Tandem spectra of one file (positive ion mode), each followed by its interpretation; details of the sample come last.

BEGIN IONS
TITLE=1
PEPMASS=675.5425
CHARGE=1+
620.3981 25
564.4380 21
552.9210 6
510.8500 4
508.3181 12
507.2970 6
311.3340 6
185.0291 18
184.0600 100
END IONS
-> Ion formula probably C37H76N2O6P+. Retention time: 27.2 min.

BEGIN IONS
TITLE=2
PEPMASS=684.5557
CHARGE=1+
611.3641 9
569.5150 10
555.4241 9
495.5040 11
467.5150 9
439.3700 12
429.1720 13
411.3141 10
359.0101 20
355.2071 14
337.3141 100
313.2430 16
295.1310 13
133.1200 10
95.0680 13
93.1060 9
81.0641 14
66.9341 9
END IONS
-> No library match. Formula: undetermined. Retention time: 27.2 min.

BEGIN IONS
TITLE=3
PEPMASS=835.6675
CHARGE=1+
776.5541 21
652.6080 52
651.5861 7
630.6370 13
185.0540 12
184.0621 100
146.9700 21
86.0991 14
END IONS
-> Ion formula probably C49H92N2O6P+. A better scan would help confirm this. Retention time: 27.2 min.

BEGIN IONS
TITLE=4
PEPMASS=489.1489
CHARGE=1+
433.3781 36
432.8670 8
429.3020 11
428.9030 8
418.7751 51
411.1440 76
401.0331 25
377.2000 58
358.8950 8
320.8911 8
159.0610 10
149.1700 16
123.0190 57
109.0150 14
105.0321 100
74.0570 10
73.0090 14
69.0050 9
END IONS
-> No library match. Formula: undetermined. Retention time: 27.2 min.

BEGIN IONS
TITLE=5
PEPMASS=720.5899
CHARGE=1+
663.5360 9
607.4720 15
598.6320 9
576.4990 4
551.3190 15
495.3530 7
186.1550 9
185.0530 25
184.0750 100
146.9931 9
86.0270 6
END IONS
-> Probably PC O-32:0, C40H82NO7P, as [M+H]+. Retention time: 27.2 min.

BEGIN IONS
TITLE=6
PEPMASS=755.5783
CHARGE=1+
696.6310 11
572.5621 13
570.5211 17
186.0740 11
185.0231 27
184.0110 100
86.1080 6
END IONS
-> Ion formula probably C43H81NO7P+. What was isolated is the M+1 isotope of that ion. Retention time: 27.2 min.

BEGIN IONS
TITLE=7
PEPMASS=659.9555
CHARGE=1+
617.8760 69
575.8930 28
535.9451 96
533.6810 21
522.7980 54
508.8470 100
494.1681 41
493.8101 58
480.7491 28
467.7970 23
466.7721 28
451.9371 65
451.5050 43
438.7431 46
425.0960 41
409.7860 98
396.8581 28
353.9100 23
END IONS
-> Reads as inorganic or metal-containing ion. Retention time: 27.3 min.

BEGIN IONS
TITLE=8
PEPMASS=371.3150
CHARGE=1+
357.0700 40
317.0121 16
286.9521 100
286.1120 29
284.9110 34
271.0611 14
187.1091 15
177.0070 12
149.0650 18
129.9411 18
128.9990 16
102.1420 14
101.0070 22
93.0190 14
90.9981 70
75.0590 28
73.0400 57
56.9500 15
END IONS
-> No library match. Formula: undetermined. Retention time: 27.3 min.

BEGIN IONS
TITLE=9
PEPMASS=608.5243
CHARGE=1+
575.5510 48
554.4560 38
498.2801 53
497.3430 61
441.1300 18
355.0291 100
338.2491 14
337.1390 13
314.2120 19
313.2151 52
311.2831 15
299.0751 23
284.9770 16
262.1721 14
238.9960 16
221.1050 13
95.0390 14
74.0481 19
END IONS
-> Ion formula probably C37H70NO5+. Some main peaks are unassigned, so the spectrum may be mixed. Retention time: 27.3 min.

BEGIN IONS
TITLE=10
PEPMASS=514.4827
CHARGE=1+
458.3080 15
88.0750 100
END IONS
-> Ion formula probably C31H64NO4+. Retention time: 27.3 min.

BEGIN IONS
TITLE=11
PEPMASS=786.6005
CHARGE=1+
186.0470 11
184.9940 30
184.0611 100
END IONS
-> Ion formula probably C44H85NO8P+. Retention time: 27.3 min.

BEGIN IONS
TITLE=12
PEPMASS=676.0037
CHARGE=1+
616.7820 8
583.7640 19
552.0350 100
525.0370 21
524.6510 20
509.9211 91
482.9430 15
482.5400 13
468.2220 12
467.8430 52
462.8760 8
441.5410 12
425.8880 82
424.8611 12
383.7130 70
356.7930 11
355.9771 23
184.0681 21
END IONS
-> Reads as inorganic or metal-containing ion. Retention time: 27.3 min.

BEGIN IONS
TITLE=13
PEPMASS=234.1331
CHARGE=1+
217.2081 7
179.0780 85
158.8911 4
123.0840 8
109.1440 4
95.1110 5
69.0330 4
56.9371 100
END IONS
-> Ion formula probably C10H20NO5+. A better scan would help confirm this. Some main peaks are unassigned, so the spectrum may be mixed. Retention time: 27.3 min.

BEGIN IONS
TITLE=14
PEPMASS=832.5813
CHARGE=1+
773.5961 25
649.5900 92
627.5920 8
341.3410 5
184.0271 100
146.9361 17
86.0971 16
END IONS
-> C48H83NO8P+; most likely C48H82NO8P as [M+H]+. No structure assigned. A better scan would help confirm this. Retention time: 27.3 min.

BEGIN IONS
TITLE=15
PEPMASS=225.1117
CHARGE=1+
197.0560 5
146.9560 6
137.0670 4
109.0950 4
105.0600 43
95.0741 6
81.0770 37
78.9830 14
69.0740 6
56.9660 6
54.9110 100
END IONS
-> Ion formula probably C12H17O4+. A better scan would help confirm this. Some main peaks are unassigned, so the spectrum may be mixed. Retention time: 27.4 min.

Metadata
Source: Homo sapiens
Instrument: Orbitrap Eclipse
Method: MS/MS in quadrupole linear ion trap
Material: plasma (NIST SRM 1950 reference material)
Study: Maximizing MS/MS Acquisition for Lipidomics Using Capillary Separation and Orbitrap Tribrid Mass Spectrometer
